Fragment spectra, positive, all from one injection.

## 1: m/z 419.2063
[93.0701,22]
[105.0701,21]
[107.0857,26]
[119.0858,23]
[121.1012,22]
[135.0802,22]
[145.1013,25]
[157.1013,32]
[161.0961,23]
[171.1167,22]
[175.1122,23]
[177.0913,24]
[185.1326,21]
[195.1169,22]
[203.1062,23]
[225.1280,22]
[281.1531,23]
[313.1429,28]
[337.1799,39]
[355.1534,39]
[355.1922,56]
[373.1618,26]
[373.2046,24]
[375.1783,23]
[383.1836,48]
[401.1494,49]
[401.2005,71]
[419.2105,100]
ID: Fragments with one fitting formula: 171.1167 C13H15+, 121.1012 C9H13+, 119.0858 C9H11+, 107.0857 C8H11+, 105.0701 C8H9+, 93.0701 C7H9+. It comes off at 412 s.

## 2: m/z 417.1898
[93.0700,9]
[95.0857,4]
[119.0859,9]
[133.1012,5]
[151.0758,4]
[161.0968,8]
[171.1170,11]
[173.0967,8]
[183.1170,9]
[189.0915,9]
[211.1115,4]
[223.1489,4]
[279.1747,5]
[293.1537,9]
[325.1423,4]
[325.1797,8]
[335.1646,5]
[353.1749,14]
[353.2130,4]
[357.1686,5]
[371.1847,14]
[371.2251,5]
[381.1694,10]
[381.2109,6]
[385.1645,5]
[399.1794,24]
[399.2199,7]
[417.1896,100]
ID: Fragments with one fitting formula: 171.1170 C13H15+, 151.0758 C9H11O2+, 133.1012 C10H13+, 119.0859 C9H11+, 95.0857 C7H11+, 93.0700 C7H9+. It comes off at 412 s.

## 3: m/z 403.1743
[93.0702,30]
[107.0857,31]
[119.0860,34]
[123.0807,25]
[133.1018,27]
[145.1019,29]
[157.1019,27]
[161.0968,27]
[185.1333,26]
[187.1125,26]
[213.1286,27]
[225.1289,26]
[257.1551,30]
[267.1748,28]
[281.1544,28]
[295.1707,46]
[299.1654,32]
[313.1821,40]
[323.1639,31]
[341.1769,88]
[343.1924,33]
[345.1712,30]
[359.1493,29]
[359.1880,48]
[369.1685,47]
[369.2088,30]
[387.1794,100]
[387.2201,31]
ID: Likely metal adduct ion. Estimated probability 0.54. It comes off at 414 s.

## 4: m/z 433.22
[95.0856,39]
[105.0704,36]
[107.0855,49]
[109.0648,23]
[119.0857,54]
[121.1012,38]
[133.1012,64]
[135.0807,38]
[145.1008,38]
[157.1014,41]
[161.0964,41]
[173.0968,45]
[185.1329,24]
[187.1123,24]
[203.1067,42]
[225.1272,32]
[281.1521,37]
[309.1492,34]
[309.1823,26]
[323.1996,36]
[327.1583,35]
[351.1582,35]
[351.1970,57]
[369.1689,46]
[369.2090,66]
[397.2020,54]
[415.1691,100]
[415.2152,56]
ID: Fragments with one fitting formula: 135.0807 C9H11O+, 133.1012 C10H13+, 121.1012 C9H13+, 119.0857 C9H11+, 109.0648 C7H9O+, 107.0855 C8H11+, 105.0704 C8H9+, 95.0856 C7H11+. It comes off at 416 s.

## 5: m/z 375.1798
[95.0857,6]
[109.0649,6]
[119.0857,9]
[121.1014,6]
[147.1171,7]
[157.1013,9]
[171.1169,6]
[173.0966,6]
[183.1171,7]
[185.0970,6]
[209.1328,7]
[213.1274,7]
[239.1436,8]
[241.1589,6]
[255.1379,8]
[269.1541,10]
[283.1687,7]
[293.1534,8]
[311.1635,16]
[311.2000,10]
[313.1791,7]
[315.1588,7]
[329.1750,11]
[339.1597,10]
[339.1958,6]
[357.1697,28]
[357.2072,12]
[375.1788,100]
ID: Fragments with one fitting formula: 171.1169 C13H15+, 147.1171 C11H15+, 121.1014 C9H13+, 119.0857 C9H11+, 109.0649 C7H9O+, 95.0857 C7H11+. It comes off at 418 s.

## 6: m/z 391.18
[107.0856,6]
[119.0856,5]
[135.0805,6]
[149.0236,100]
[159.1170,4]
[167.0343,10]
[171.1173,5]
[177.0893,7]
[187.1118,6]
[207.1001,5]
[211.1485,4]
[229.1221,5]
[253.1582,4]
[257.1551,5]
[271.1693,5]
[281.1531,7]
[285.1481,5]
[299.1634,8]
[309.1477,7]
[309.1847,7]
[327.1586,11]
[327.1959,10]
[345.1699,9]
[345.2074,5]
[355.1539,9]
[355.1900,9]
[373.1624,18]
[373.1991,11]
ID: Probably not a sample metabolite as such: calcium adduct ion, CaC17H34NO4Cl+. Estimated probability 0.56. It comes off at 418 s.

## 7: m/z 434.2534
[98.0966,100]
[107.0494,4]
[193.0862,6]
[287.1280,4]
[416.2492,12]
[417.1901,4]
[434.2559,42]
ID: Fragments with one fitting formula: 98.0966 C6H12N+. It comes off at 418 s.

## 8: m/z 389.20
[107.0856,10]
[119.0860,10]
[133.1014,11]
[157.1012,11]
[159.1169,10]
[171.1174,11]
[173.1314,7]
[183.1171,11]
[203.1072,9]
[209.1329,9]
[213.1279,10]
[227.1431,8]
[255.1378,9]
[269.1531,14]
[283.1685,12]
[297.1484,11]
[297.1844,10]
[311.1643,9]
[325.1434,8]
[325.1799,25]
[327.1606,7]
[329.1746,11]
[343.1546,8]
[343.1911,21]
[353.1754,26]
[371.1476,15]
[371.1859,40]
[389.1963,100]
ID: Likely metal adduct ion. Estimated probability 0.61. It comes off at 418 s.

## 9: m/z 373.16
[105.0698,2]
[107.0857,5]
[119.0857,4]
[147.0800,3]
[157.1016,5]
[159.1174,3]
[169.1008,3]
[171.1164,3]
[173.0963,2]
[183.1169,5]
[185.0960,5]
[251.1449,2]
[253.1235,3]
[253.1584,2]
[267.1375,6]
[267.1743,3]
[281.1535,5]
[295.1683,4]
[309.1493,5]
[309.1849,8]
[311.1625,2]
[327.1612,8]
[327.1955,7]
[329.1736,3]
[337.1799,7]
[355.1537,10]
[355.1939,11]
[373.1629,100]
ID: Fragments with one fitting formula: 171.1164 C13H15+, 169.1008 C13H13+, 159.1174 C12H15+, 119.0857 C9H11+, 107.0857 C8H11+, 105.0698 C8H9+. It comes off at 420 s.

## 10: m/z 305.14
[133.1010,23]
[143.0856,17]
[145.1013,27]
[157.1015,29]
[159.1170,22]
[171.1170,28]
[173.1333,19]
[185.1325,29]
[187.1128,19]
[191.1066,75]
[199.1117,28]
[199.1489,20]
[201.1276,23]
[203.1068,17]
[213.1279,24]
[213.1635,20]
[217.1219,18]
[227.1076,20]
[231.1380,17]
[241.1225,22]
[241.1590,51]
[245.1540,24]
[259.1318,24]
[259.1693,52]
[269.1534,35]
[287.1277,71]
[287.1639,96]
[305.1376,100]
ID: Fragments with one fitting formula: 173.1333 C13H17+, 171.1170 C13H15+, 159.1170 C12H15+, 143.0856 C11H11+, 133.1010 C10H13+. It comes off at 423 s.

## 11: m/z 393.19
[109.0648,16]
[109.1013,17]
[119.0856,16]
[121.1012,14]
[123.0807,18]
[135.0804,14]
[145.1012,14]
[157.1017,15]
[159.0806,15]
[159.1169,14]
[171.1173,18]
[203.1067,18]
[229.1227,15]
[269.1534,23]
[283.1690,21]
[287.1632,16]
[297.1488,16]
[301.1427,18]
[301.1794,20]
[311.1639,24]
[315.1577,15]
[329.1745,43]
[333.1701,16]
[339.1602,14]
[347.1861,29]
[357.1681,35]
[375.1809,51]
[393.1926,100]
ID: Fragments with one fitting formula: 171.1173 C13H15+, 159.1169 C12H15+, 135.0804 C9H11O+, 123.0807 C8H11O+, 121.1012 C9H13+, 119.0856 C9H11+, 109.1013 C8H13+, 109.0648 C7H9O+. It comes off at 424 s.

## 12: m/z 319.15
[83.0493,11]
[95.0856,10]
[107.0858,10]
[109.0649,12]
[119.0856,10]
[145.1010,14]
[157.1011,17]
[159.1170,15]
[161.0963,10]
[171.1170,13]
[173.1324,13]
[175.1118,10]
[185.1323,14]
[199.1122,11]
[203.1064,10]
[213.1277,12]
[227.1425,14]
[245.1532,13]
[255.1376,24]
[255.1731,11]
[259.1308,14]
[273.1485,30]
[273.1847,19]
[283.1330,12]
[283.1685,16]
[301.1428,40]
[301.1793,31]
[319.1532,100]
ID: Fragments with one fitting formula: 173.1324 C13H17+, 159.1170 C12H15+, 119.0856 C9H11+, 109.0649 C7H9O+, 107.0858 C8H11+, 95.0856 C7H11+, 83.0493 C5H7O+. It comes off at 426 s.

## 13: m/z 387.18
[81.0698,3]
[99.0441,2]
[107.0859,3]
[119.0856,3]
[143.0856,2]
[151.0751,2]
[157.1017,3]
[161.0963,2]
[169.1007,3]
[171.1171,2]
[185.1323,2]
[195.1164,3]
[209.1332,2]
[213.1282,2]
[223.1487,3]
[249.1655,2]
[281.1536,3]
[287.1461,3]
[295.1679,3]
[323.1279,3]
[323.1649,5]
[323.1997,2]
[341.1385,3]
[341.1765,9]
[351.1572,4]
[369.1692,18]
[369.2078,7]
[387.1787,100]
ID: Fragments with one fitting formula: 171.1171 C13H15+, 143.0856 C11H11+, 119.0856 C9H11+, 107.0859 C8H11+, 99.0441 C5H7O2+, 81.0698 C6H9+. It comes off at 428 s.

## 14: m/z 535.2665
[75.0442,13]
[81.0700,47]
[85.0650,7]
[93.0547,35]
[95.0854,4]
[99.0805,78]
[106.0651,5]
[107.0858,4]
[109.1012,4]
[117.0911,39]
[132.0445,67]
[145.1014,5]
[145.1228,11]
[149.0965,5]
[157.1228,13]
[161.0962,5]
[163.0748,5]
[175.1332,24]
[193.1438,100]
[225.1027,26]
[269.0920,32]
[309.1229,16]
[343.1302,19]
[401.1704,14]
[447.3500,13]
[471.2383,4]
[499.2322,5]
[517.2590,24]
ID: Fragments with one fitting formula: 157.1228 C9H17O2+, 145.1228 C8H17O2+, 117.0911 C6H13O2+, 106.0651 C7H8N+, 99.0805 C6H11O+, 93.0547 C3H9O3+, 85.0650 C5H9O+, 81.0700 C6H9+, 75.0442 C3H7O2+. It comes off at 428 s.

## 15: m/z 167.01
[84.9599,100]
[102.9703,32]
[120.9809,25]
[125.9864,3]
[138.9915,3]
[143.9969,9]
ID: Probably not a sample metabolite as such: calcium adduct ion, CaC3H8N2O2Na+. Estimated probability 0.86. It comes off at 428 s.

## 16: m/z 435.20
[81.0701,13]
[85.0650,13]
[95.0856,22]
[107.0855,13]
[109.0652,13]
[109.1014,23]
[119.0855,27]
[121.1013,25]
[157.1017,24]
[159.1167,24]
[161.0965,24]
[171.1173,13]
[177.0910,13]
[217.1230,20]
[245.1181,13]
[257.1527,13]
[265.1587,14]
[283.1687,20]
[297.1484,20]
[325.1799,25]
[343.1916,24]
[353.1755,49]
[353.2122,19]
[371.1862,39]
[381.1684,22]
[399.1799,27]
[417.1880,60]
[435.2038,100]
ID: Fragments with one fitting formula: 171.1173 C13H15+, 159.1167 C12H15+, 121.1013 C9H13+, 119.0855 C9H11+, 109.1014 C8H13+, 109.0652 C7H9O+, 107.0855 C8H11+, 95.0856 C7H11+, 85.0650 C5H9O+, 81.0701 C6H9+. It comes off at 428 s.

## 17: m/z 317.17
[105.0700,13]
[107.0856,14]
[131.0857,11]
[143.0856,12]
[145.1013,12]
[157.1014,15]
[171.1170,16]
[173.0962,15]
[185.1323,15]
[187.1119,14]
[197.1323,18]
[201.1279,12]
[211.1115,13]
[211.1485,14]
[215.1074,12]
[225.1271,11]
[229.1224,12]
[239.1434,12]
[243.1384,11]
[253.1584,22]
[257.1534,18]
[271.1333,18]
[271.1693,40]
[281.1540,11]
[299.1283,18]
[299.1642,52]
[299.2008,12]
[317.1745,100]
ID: Probably not a sample metabolite as such: calcium adduct ion, CaC14H31NO2S+. Estimated probability 0.60. It comes off at 430 s.

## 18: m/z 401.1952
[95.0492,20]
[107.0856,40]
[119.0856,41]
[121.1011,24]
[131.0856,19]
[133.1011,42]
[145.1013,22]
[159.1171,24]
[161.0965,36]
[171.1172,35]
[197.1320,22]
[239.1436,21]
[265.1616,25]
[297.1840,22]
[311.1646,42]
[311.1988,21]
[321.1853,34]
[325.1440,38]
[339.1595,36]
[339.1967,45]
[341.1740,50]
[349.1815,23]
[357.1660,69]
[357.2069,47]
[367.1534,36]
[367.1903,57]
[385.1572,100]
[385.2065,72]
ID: Fragments with one fitting formula: 171.1172 C13H15+, 159.1171 C12H15+, 133.1011 C10H13+, 131.0856 C10H11+, 121.1011 C9H13+, 119.0856 C9H11+, 107.0856 C8H11+, 95.0492 C6H7O+. It comes off at 431 s.

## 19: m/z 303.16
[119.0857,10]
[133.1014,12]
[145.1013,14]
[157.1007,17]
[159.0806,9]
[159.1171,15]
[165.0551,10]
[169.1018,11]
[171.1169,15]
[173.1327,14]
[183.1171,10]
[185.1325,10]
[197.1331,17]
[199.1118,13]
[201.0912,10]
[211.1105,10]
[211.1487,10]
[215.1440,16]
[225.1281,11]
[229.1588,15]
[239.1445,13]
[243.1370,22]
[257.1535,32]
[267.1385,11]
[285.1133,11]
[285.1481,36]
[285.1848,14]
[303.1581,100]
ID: Fragments with one fitting formula: 173.1327 C13H17+, 171.1169 C13H15+, 169.1018 C13H13+, 159.1171 C12H15+, 133.1014 C10H13+, 119.0857 C9H11+. It comes off at 437 s.

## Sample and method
Source given for the study: environmental samples
Acquired on: Q Exactive
Material: seawater dissolved organic matter
Method: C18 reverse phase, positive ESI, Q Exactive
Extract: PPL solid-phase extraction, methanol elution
Latitude and longitude as deposited: 34.85 N, 121.51 W
Study: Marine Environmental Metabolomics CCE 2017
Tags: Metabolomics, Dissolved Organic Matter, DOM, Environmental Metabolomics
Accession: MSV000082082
